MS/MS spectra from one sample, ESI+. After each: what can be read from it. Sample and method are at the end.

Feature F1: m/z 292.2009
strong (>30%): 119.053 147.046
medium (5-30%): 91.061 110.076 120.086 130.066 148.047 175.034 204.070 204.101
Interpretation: Composition C16H26N3O2+; not identified further. This scan alone may not settle the call. Some main peaks are unassigned, so the spectrum may be mixed. Retention 1.0 min.

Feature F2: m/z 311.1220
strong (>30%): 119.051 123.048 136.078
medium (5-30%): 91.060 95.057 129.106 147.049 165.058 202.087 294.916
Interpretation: Composition C14H19N2O6+; not identified further. Some main peaks are unassigned, so the spectrum may be mixed. Retention 1.3 min.

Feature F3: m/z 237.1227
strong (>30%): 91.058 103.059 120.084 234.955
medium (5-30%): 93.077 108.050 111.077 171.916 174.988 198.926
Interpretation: Ion C12H17N2O3+, likely [M+H]+ of C12H16N2O3; structure open. Some main peaks are unassigned, so the spectrum may be mixed. Retention 1.3 min.

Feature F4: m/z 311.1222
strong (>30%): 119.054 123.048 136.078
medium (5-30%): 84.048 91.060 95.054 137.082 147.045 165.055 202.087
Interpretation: Composition C14H19N2O6+; not identified further. This scan alone may not settle the call. Some main peaks are unassigned, so the spectrum may be mixed. Retention 1.5 min.

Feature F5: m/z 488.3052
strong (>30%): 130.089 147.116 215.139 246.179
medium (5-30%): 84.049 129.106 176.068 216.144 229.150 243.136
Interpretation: Best ion formula, uncertain: C22H42N5O7+. Retention 1.7 min.

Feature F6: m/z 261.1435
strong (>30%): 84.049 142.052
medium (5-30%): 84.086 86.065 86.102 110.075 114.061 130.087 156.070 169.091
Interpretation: Best ion formula, uncertain: C11H21N2O5+. Some main peaks are unassigned, so the spectrum may be mixed. Retention 2.3 min.

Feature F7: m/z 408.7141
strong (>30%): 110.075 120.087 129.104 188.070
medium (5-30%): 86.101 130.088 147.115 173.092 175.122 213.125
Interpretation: Small ions: 130.088 C6H12NO2+. Retention 2.4 min.

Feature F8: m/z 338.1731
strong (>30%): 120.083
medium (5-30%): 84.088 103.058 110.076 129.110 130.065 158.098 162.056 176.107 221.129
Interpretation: Best ion formula, uncertain: C21H24NO3+. Some main peaks are unassigned, so the spectrum may be mixed. Retention 2.5 min.

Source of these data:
Organism: Mus musculus
MS platform: maXis 4G
This injection: extract: methanol-water (7:3); treatment: PLT bile acid gavage; material: ileum
Title: Bile acids gavage experiment
